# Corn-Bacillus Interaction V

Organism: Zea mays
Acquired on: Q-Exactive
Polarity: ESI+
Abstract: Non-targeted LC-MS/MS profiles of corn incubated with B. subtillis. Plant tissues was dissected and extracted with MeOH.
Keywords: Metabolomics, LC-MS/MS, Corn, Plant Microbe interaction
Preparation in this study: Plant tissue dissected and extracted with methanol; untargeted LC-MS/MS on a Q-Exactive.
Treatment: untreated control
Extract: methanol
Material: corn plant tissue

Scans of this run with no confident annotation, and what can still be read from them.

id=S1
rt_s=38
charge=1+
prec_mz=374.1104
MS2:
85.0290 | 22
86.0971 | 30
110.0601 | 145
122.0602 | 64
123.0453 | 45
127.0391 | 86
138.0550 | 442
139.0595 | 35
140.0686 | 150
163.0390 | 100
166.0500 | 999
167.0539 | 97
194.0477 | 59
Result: Likely DIMBOA + O-Hex, COc1ccc2c(c1)OC(OC1OC(CO)C(O)C(O)C1O)C(=O)N2O or a close isomer (C15H19NO10, [M+H]+). (p = 0.71).
Ranked candidates for C15H19NO10 [M+H]+: 71% DIMBOA + O-Hex, COc1ccc2c(c1)OC(OC1OC(CO)C(O)C(O)C1O)C(=O)N2O; 7% COc1ccc2c(c1)ON(O)C(=O)C2OC1OC(CO)C(O)C(O)C1O; 22% something else
Assigned peaks: 166.0500 C8H8NO3+; 163.0390 C9H7O3+; 138.0550 C7H8NO2+; 127.0391 C6H7O3+; 122.0602 C7H8NO+; 110.0601 C6H8NO+

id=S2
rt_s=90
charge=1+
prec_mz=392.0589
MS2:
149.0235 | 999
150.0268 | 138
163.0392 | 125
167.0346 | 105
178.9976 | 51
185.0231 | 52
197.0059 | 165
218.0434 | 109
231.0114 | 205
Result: Ion C15H15NNaO10+, likely [M+Na]+ of C15H15NO10; structure open. Another ion of the same compound would help confirm this. (p = 0.82).
Assigned peaks: 231.0114 C6H8NaO8+; 218.0434 C9H9NNaO4+; 197.0059 C6H6NaO6+; 167.0346 C8H7O4+; 163.0392 C9H7O3+; 149.0235 C8H5O3+

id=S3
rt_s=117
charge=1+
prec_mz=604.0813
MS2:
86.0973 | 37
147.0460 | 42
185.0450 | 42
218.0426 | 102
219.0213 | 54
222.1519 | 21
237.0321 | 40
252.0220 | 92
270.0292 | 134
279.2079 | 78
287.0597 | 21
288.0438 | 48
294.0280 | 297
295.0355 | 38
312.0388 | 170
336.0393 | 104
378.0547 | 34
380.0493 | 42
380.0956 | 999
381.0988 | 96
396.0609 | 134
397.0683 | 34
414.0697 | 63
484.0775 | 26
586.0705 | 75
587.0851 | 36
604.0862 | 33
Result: Candidate ion formulas, none certain: C26H17F3N3O11+ (score 0.17, explains 96%). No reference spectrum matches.

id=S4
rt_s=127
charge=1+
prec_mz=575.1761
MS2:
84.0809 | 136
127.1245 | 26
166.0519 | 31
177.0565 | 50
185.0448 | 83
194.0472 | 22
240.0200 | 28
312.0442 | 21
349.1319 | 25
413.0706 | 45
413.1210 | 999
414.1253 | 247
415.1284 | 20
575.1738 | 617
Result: Losses from the precursor: C6H10O5 to 413.1210. Fragments with one fitting formula: 84.0809 C5H10N+. No formula scored well. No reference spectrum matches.

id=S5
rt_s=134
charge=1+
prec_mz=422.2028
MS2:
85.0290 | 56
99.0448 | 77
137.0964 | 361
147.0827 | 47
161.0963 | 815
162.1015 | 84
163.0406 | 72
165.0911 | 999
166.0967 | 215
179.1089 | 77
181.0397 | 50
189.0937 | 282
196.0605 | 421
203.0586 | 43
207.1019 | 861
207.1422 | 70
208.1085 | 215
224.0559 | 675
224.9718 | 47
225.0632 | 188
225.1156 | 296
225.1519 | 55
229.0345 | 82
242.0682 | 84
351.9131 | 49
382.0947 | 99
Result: Ion formula probably C18H32NO10+. (p = 0.81).
Assigned peaks: 229.0345 C9H9O7+; 225.1156 C15H15NO+•; 225.0632 C10H11NO5+•; 224.0559 C10H10NO5+; 208.1085 C12H16O3+•; 207.1019 C12H15O3+; 196.0605 C9H10NO4+; 165.0911 C10H13O2+; 161.0963 C11H13O+; 137.0964 C9H13O+; 99.0448 C5H7O2+; 85.0290 C4H5O2+

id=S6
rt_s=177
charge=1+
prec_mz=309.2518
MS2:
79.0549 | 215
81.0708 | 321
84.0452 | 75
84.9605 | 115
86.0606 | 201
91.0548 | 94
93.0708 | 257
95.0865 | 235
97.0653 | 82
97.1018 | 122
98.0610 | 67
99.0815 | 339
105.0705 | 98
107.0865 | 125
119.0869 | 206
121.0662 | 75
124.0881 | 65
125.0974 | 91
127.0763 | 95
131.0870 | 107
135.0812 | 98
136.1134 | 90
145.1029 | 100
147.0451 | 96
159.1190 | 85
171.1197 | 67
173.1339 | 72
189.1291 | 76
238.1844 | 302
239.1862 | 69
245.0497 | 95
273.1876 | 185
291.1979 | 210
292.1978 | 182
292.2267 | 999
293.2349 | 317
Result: Losses from the precursor: NH3 to 292.2267. Fragments with one fitting formula: 107.0865 C8H11+, 105.0705 C8H9+, 99.0815 C6H11O+, 98.0610 C5H8NO+, 97.1018 C7H13+, 97.0653 C6H9O+, 95.0865 C7H11+, 93.0708 C7H9+, 91.0548 C7H7+, 86.0606 C4H8NO+, 84.0452 C4H6NO+, 81.0708 C6H9+, 79.0549 C6H7+. Candidate ion formulas, none certain: C16H34N2NaO2+ (score 0.17, explains 58%). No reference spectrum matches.

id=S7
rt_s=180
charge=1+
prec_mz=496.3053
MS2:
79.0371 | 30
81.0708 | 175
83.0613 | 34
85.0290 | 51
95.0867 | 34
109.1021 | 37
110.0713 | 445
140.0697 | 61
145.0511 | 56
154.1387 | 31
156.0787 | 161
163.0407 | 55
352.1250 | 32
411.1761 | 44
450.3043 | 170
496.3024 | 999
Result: Fragments with one fitting formula: 109.1021 C8H13+, 85.0290 C4H5O2+, 83.0613 C4H7N2+, 81.0708 C6H9+. No formula scored well. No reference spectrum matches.

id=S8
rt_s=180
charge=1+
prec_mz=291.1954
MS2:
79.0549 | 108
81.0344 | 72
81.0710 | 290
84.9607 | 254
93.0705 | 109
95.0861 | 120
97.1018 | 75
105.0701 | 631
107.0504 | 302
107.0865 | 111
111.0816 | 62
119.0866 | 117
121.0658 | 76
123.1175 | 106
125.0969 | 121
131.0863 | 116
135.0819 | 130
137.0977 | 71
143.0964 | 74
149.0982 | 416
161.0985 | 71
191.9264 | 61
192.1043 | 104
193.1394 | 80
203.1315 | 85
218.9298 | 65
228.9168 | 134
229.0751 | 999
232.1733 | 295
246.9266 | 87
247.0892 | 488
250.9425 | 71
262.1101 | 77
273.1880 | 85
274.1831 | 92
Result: The ion is C18H27O3+.

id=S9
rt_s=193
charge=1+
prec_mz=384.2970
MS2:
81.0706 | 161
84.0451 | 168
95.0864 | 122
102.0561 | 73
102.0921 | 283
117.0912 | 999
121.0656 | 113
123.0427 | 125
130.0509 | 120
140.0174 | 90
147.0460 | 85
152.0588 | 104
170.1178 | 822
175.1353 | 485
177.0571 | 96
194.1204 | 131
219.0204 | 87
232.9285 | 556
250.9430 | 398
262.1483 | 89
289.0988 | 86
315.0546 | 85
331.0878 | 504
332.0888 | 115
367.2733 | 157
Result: Ion formula probably C18H42NO7+. (p = 0.57).
Assigned peaks: 175.1353 C12H17N+•; 170.1178 C9H16NO2+; 121.0656 C8H9O+; 117.0912 C6H13O2+; 95.0864 C7H11+; 81.0706 C6H9+

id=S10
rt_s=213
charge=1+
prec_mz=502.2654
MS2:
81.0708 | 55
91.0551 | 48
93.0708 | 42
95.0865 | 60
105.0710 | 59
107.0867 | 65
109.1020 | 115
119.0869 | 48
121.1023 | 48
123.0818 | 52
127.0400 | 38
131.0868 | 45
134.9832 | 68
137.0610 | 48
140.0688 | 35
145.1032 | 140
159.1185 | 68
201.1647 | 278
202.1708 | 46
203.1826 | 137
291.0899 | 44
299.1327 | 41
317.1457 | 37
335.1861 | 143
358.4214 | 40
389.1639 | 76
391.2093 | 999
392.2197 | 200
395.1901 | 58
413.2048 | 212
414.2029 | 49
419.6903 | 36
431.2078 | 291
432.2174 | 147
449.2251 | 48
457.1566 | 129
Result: Ion formula probably C24H40NO10+. (p = 0.59).
Assigned peaks: 432.2174 C24H32O7+•; 431.2078 C24H31O7+ (loss of H9NO3); 413.2048 C20H31NO8+•; 395.1901 C17H31O10+; 392.2197 C22H32O6+•; 391.2093 C22H31O6+; 335.1861 C19H27O5+; 299.1327 C11H23O9+; 201.1647 C15H21+; 121.1023 C9H13+; 109.1020 C8H13+; 105.0710 C8H9+; 95.0865 C7H11+; 93.0708 C7H9+; 91.0551 C7H7+; 81.0708 C6H9+

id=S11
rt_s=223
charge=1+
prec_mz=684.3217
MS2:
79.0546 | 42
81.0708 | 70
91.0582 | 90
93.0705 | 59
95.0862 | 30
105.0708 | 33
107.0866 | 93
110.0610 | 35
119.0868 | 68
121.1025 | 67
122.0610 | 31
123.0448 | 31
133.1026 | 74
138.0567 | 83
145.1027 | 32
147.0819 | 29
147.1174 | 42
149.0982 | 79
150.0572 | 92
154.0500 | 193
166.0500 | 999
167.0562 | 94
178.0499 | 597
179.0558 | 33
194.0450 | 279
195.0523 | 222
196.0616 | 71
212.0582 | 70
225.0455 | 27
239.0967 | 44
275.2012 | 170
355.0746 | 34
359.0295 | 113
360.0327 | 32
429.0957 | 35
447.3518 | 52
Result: Fragments with one fitting formula: 107.0866 C8H11+, 93.0705 C7H9+, 81.0708 C6H9+. No formula scored well. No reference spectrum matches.

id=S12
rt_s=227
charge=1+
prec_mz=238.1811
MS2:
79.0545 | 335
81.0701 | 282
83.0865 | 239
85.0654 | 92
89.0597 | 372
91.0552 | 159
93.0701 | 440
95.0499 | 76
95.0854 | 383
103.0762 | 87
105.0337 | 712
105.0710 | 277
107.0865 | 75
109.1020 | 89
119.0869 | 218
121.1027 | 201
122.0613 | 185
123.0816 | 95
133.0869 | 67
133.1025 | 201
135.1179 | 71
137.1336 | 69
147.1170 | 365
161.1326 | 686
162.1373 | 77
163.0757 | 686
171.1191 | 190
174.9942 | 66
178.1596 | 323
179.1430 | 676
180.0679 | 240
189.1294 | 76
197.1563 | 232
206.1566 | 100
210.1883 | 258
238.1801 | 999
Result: Ion formula probably C14H24NO2+. A better scan would help confirm this. (p = 0.87).
Assigned peaks: 238.1801 precursor; 179.1430 C12H19O+ (loss of C2H5NO); 178.1596 C12H20N+ (loss of C2H4O2); 161.1326 C12H17+ (loss of C2H7NO2); 147.1170 C11H15+ (loss of C3H9NO2); 137.1336 C10H17+; 135.1179 C10H15+; 123.0816 C8H11O+; 109.1020 C8H13+; 107.0865 C8H11+; 105.0337 C7H5O+; 103.0762 C5H11O2+; 95.0854 C7H11+; 95.0499 C6H7O+; 93.0701 C7H9+; 91.0552 C7H7+; 85.0654 C5H9O+; 83.0865 C6H11+; 81.0701 C6H9+; 79.0545 C6H7+

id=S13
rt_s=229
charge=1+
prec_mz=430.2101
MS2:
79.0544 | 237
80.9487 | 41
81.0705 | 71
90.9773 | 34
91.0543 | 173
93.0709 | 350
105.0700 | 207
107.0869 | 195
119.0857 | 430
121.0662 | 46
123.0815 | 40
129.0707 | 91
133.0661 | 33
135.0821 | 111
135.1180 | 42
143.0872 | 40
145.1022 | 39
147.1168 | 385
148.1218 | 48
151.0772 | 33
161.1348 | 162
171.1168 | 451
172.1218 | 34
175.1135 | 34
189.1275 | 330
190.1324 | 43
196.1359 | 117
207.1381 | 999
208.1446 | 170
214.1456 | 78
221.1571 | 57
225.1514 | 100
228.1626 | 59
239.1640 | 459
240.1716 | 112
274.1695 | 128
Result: Ion C20H32NO9+, likely [M+NH4]+ of C20H28O9; structure open. (p = 0.82).
Assigned peaks: 239.1640 C14H23O3+; 225.1514 C16H19N+•; 207.1381 C13H19O2+; 189.1275 C13H17O+; 171.1168 C13H15+; 147.1168 C11H15+; 135.1180 C10H15+; 129.0707 C10H9+; 119.0857 C9H11+; 105.0700 C8H9+; 93.0709 C7H9+; 91.0543 C7H7+; 81.0705 C6H9+; 79.0544 C6H7+

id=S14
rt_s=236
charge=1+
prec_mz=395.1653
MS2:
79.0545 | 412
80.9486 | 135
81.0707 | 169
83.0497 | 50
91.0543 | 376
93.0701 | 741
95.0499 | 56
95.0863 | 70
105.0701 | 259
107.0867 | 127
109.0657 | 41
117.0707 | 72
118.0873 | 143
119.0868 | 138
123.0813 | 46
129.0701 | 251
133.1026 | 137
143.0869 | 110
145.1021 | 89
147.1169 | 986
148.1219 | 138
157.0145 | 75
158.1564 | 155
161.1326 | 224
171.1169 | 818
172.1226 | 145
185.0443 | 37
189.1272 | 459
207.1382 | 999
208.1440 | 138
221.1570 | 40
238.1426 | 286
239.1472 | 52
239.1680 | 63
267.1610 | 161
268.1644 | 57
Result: Fragments with one fitting formula: 171.1169 C13H15+, 161.1326 C12H17+, 147.1169 C11H15+, 145.1021 C11H13+, 129.0701 C10H9+, 118.0873 C5H12NO2+, 117.0707 C9H9+, 105.0701 C8H9+, 95.0863 C7H11+, 95.0499 C6H7O+, 93.0701 C7H9+, 91.0543 C7H7+, 81.0707 C6H9+, 79.0545 C6H7+. No formula scored well. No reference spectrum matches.

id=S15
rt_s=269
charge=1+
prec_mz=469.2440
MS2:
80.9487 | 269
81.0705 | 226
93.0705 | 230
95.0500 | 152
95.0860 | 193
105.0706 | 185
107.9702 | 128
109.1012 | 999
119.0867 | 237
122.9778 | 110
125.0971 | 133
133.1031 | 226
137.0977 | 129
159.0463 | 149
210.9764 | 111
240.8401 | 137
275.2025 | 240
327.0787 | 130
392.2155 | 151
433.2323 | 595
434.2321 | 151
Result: Ion formula probably C24H37O9+. Another ion of the same compound would help confirm this. (p = 0.59).
Assigned peaks: 434.2321 C24H34O7+•; 275.2025 C18H27O2+; 125.0971 C8H13O+; 109.1012 C8H13+; 105.0706 C8H9+; 95.0860 C7H11+; 95.0500 C6H7O+; 93.0705 C7H9+; 81.0705 C6H9+

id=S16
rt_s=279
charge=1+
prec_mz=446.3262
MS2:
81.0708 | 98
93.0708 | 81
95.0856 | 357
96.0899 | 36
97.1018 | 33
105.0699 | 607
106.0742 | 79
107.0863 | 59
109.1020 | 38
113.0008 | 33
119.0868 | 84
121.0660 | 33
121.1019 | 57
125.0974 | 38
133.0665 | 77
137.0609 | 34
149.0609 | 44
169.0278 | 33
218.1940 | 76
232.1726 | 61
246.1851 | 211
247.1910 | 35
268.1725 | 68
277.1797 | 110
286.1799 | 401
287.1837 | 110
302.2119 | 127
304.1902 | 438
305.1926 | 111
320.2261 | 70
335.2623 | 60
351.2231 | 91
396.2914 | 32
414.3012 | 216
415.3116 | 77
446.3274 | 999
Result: Ion formula probably C27H44NO4+. (p = 0.81).
Assigned peaks: 446.3274 precursor; 414.3012 C26H40NO3+ (loss of CH4O); 396.2914 C26H38NO2+ (loss of CH6O2); 304.1902 C18H26NO3+; 302.2119 C19H28NO2+; 286.1799 C18H24NO2+; 277.1797 C17H25O3+; 246.1851 C16H24NO+; 149.0609 C9H9O2+; 121.1019 C9H13+; 109.1020 C8H13+; 107.0863 C8H11+; 105.0699 C8H9+; 97.1018 C7H13+; 95.0856 C7H11+; 93.0708 C7H9+; 81.0708 C6H9+
